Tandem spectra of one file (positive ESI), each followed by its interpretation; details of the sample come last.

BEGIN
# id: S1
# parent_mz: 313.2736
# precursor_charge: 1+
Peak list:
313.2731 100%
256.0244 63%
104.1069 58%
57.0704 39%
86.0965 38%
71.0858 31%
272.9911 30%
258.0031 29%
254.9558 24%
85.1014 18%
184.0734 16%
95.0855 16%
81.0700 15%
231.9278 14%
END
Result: Fragments with one fitting formula: 104.1069 C5H14NO+, 95.0855 C7H11+, 86.0965 C5H12N+, 85.1014 C6H13+, 81.0700 C6H9+, 71.0858 C5H11+, 57.0704 C4H9+. Retention 372 s.

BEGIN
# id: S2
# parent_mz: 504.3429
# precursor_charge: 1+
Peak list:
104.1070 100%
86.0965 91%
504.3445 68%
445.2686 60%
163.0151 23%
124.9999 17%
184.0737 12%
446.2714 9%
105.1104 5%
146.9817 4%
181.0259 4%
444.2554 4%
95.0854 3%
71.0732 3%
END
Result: Probably LPC O-16:0, C24H52NO6P, as [M+Na]+. This ion alone may not settle the call. (p = 0.78). Retention 383 s.
Assigned peaks: 86.0965 = C5H12N+; 104.1070 = C5H14NO+; 445.2686 = C21H43NaO6P+ loss of C3H9N; 504.3445 = C24H52NNaO6P+ precursor

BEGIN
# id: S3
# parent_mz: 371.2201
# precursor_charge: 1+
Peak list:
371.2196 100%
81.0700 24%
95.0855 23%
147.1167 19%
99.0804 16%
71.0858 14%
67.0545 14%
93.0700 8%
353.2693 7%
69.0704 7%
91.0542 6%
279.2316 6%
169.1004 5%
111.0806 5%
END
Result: Ion formula probably C21H32NaO4+. (p = 0.72). Retention 379 s.
Assigned peaks: 67.0545 = C5H7+; 69.0704 = C5H9+; 71.0858 = C5H11+; 81.0700 = C6H9+; 91.0542 = C7H7+; 93.0700 = C7H9+; 95.0855 = C7H11+; 99.0804 = C6H11O+; 111.0806 = C7H11O+; 147.1167 = C11H15+; 169.1004 = C13H13+; 279.2316 = C18H31O2+ loss of C3HNaO2; 371.2196 = C21H32NaO4+ precursor

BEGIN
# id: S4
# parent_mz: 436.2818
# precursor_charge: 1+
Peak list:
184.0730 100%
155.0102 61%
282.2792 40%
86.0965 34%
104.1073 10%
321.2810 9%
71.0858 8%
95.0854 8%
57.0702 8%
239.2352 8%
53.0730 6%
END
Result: Tentatively the lipid LPE 16:0 (C21H44NO7P, [M+H-H2O]+). (p = 0.66). Retention 371 s.
Assigned peaks: 57.0702 = C4H9+; 71.0858 = C5H11+; 86.0965 = C5H12N+; 95.0854 = C7H11+; 104.1073 = C5H14NO+; 155.0102 = C3H8O5P+; 184.0730 = C5H15NO4P+; 282.2792 = C18H36NO+ loss of C3H7O5P

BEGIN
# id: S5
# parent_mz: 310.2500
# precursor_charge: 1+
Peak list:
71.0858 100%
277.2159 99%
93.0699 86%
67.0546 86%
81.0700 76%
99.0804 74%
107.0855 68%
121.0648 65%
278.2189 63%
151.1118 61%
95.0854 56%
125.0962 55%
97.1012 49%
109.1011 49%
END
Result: Fragments with one fitting formula: 151.1118 C10H15O+, 125.0962 C8H13O+, 121.0648 C8H9O+, 109.1011 C8H13+, 107.0855 C8H11+, 99.0804 C6H11O+, 97.1012 C7H13+, 95.0854 C7H11+, 93.0699 C7H9+, 81.0700 C6H9+, 71.0858 C5H11+, 67.0546 C5H7+. Retention 378 s.

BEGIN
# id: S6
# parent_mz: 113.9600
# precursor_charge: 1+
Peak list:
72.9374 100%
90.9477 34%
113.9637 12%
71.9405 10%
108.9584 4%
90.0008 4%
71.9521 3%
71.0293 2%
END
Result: Reads as inorganic or metal-containing ion. (p = 0.80). Retention 377 s.

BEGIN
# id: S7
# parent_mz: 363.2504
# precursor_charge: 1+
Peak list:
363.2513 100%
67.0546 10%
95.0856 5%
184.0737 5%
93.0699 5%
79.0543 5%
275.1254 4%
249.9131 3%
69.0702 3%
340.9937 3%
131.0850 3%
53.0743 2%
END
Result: Fragments with one fitting formula: 131.0850 C10H11+, 95.0856 C7H11+, 93.0699 C7H9+, 79.0543 C6H7+, 69.0702 C5H9+, 67.0546 C5H7+. Tentative formulas, best first: C20H36NaO4+ (score 0.15, explains 69%). Retention 381 s.

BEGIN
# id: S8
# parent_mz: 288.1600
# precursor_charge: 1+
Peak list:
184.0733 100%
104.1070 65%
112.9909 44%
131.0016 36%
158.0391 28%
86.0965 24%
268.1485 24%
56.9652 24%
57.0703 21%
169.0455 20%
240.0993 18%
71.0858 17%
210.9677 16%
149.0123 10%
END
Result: Fragments with one fitting formula: 104.1070 C5H14NO+, 86.0965 C5H12N+, 71.0858 C5H11+, 57.0703 C4H9+. Retention 373 s.

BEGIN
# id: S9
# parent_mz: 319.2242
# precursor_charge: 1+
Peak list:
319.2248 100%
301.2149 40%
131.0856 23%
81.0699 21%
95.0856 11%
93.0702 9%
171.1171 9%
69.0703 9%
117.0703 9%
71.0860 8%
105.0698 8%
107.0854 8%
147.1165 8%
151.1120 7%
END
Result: Precursor loses H2O to 301.2149. Fragments with one fitting formula: 151.1120 C10H15O+, 117.0703 C9H9+, 107.0854 C8H11+, 105.0698 C8H9+, 95.0856 C7H11+, 93.0702 C7H9+, 81.0699 C6H9+, 71.0860 C5H11+, 69.0703 C5H9+. Retention 382 s.

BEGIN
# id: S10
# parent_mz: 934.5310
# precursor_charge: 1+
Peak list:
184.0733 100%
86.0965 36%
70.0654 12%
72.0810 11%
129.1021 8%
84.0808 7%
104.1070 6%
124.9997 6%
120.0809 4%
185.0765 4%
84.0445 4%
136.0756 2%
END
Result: Fragments with one fitting formula: 129.1021 C6H13N2O+, 104.1070 C5H14NO+, 86.0965 C5H12N+, 84.0808 C5H10N+, 72.0810 C4H10N+, 70.0654 C4H8N+. Retention 378 s.

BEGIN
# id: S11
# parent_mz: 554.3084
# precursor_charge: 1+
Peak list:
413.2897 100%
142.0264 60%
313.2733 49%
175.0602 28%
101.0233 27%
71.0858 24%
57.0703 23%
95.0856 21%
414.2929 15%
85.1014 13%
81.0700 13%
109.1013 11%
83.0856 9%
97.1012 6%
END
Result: Probably PE 20:1;O2, C25H48NO10P, as [M+H]+. (p = 0.83). Retention 381 s.
Assigned peaks: 57.0703 = C4H9+; 71.0858 = C5H11+; 81.0700 = C6H9+; 83.0856 = C6H11+; 85.1014 = C6H13+; 95.0856 = C7H11+; 97.1012 = C7H13+; 101.0233 = C4H5O3+; 109.1013 = C8H13+; 142.0264 = C2H9NO4P+; 175.0602 = C7H11O5+; 313.2733 = C19H37O3+; 413.2897 = C23H41O6+ loss of C2H8NO4P

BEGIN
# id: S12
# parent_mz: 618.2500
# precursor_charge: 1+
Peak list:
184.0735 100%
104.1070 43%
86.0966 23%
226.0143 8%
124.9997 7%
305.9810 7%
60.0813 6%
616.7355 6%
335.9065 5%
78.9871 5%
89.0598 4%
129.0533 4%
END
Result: Fragments with one fitting formula: 104.1070 C5H14NO+, 86.0966 C5H12N+, 60.0813 C3H10N+. Retention 377 s.

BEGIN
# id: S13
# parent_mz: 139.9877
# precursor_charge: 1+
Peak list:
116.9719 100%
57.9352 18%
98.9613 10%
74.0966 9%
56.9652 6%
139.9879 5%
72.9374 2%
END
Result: Reads as inorganic or metal-containing ion. A better scan would help confirm this. (p = 0.78). Retention 380 s.

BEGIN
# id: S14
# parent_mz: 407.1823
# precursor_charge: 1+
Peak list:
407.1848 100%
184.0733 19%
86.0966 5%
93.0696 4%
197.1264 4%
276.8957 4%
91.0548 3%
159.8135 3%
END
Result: Fragments with one fitting formula: 93.0696 C7H9+, 91.0548 C7H7+, 86.0966 C5H12N+. Retention 380 s.

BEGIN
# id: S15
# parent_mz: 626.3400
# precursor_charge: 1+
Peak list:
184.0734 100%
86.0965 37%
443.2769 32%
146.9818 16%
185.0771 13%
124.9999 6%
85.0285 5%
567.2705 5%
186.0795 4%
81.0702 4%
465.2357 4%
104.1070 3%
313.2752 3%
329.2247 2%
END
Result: Ion formula probably C30H54NNaO9P+. Likely class: Glycerophospholipids. (p = 0.83). Retention 378 s.
Assigned peaks: 85.0285 = C4H5O2+; 86.0965 = C5H12N+; 146.9818 = C2H5NaO4P+; 567.2705 = C27H45NaO9P+ loss of C3H9N

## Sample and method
Species: Mus musculus
Instrument: Q Exactive
Preparation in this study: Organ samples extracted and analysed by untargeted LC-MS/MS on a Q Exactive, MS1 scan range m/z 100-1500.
Sex: female
Material: heart
Title: ABX 3D Mouse Plates 22-28
Tags: 3DMouse
